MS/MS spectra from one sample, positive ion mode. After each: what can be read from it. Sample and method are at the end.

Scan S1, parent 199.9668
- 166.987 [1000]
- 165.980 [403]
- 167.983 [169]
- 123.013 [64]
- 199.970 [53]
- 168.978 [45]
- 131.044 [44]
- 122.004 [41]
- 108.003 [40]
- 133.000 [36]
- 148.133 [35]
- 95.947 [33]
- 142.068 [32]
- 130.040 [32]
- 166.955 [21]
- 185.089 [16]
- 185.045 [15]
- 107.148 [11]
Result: Best ion formula, uncertain: C7H6NS3+. This scan alone may not settle the call. Retention 8.7 min.

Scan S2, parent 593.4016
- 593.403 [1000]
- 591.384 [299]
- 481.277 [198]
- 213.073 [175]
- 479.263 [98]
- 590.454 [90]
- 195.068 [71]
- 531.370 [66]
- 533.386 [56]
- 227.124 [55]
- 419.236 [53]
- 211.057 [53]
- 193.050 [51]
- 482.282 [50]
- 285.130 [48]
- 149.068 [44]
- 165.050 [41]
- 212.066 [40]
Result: Best ion formula, uncertain: C32H58NaO8+. Estimated probability 0.65. Retention 8.7 min.
Chance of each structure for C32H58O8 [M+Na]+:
- tris(2-ethylhexyl) 2-acetyloxypropane-1,2,3-tricarboxylate, CCCCC(CC)COC(=O)CC(CC(=O)OCC(CC)CCCC)(OC(C)=O)C(=O)OCC(CC)CCCC: 0.38
- something else: 0.62
Annotated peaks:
- m/z 193.050 C10H9O4+
- m/z 211.057 C8H12NaO5+
- m/z 213.073 C8H14NaO5+
- m/z 227.124 C10H20NaO4+
- m/z 479.263 C24H40NaO8+
- m/z 481.277 C24H42NaO8+
- m/z 593.403 precursor

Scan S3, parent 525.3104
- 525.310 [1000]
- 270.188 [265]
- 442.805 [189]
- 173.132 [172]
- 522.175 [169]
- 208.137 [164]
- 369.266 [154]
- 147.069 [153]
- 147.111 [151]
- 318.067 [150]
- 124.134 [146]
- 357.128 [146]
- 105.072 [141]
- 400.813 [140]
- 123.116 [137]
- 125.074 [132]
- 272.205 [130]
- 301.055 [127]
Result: Best ion formula, uncertain: C30H47NaO4P+. Another ion of the same compound would help confirm this. Much of the strong signal is not assigned to this ion. Retention 8.5 min.

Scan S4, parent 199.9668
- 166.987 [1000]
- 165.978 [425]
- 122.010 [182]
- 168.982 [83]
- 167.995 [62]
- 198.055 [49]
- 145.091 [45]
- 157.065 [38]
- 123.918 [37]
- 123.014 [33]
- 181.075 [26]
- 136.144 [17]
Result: Best ion formula, uncertain: C7H6NS3+. This scan alone may not settle the call. Much of the strong signal is not assigned to this ion. Retention 8.6 min.

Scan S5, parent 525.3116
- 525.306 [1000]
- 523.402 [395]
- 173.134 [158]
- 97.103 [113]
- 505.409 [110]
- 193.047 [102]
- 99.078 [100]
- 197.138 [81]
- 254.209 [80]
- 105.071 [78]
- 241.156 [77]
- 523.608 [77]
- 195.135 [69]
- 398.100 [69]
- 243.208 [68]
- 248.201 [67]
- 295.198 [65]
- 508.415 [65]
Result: Small ions: 173.134 C13H17+, 105.071 C8H9+. Retention 8.7 min.

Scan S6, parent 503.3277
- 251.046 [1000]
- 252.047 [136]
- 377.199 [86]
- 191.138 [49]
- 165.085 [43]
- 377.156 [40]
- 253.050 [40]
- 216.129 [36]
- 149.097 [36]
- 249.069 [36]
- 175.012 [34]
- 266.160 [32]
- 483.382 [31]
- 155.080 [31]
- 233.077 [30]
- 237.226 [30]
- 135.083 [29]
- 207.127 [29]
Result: Best ion formula, uncertain: C30H48O4P+. Estimated probability 0.58. Retention 8.4 min.
Chance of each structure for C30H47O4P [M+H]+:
- 2-heptylundecyl diphenyl phosphate, CCCCCCCCCC(CCCCCCC)COP(=O)(Oc1ccccc1)Oc1ccccc1: 0.38
- something else: 0.62
Annotated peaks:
- m/z 251.046 C12H12O4P+

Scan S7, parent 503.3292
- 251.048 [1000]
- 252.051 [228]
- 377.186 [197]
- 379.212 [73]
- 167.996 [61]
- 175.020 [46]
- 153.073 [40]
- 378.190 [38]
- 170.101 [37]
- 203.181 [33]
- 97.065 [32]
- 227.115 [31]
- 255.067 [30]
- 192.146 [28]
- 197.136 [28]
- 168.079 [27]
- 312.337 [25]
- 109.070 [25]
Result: Best ion formula, uncertain: C30H48O4P+. Retention 8.5 min.

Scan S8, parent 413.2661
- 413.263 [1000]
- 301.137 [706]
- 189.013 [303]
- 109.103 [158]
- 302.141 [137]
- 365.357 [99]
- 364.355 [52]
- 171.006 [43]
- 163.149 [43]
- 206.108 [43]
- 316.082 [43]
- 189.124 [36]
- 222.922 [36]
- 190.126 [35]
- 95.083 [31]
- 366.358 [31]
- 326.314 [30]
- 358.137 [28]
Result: The ion is C24H38NaO4+. Much of the strong signal is not assigned to this ion. Retention 8.5 min.

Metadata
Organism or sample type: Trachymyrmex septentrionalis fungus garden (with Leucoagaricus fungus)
MS platform: maXis
Method: UPLC C18 reversed phase, maXis Q-TOF, ESI positive
Extract: dichloromethane-methanol 2:1
Health: healthy
Latitude and longitude as deposited: 34.58 N, 78.45 W
Setting: North Carolina (colony collection site)
Material: fungus garden
Project: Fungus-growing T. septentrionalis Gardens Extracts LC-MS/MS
